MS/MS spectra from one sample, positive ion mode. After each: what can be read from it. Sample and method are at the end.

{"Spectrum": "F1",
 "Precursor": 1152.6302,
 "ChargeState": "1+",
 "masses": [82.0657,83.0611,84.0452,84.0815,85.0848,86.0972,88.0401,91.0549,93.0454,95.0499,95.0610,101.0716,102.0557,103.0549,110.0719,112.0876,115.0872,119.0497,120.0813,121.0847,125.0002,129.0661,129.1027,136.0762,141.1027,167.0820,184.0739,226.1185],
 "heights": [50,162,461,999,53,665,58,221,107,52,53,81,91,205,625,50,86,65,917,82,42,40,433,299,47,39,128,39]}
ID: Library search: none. Formula: undetermined. Low-mass fragments fit 136.0762 C8H10NO+, 129.1027 C6H13N2O+, 120.0813 C8H10N+, 115.0872 C5H11N2O+, 110.0719 C5H8N3+, 103.0549 C8H7+, 102.0557 C4H8NO2+, 101.0716 C4H9N2O+, 95.0610 C5H7N2+, 95.0499 C6H7O+, 93.0454 C5H5N2+, 91.0549 C7H7+, 88.0401 C3H6NO2+, 86.0972 C5H12N+, 84.0815 C5H10N+, 84.0452 C4H6NO+, 83.0611 C4H7N2+, 82.0657 C5H8N+. Possible markers: 136.0762 (tyrosine immonium), 120.0813 (phenylalanine immonium), 110.0719 (histidine immonium). It comes off at 2.5 min.

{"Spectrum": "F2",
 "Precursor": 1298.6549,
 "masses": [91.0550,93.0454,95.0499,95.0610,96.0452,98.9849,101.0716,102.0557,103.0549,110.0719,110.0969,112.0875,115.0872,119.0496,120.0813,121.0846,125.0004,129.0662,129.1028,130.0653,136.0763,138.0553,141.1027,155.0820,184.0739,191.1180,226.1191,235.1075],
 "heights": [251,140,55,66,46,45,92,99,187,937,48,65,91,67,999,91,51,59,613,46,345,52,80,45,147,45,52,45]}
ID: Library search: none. Formula: undetermined. Low-mass fragments fit 141.1027 C7H13N2O+, 136.0763 C8H10NO+, 129.1028 C6H13N2O+, 129.0662 C5H9N2O2+, 120.0813 C8H10N+, 115.0872 C5H11N2O+, 112.0875 C5H10N3+, 110.0719 C5H8N3+, 103.0549 C8H7+, 102.0557 C4H8NO2+, 101.0716 C4H9N2O+, 95.0610 C5H7N2+, 95.0499 C6H7O+, 93.0454 C5H5N2+, 91.0550 C7H7+. Possible markers: 136.0763 (tyrosine immonium), 120.0813 (phenylalanine immonium), 110.0719 (histidine immonium). It comes off at 2.5 min.

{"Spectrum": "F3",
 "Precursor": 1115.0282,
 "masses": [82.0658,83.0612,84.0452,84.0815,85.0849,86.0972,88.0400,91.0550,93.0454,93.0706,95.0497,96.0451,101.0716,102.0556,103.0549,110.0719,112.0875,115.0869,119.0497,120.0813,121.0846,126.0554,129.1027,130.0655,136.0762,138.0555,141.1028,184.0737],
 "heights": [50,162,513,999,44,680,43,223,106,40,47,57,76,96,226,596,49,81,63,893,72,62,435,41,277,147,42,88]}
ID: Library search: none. Formula: undetermined. Low-mass fragments fit 138.0555 C7H8NO2+, 136.0762 C8H10NO+, 129.1027 C6H13N2O+, 126.0554 C6H8NO2+, 120.0813 C8H10N+, 115.0869 C5H11N2O+, 110.0719 C5H8N3+, 103.0549 C8H7+, 102.0556 C4H8NO2+, 101.0716 C4H9N2O+, 96.0451 C5H6NO+, 93.0454 C5H5N2+, 91.0550 C7H7+, 86.0972 C5H12N+, 84.0815 C5H10N+, 84.0452 C4H6NO+, 83.0612 C4H7N2+. Possible markers: 136.0762 (tyrosine immonium), 120.0813 (phenylalanine immonium), 110.0719 (histidine immonium). It comes off at 2.5 min.

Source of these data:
Instrument: Q Exactive Plus
Run type: blank
Method: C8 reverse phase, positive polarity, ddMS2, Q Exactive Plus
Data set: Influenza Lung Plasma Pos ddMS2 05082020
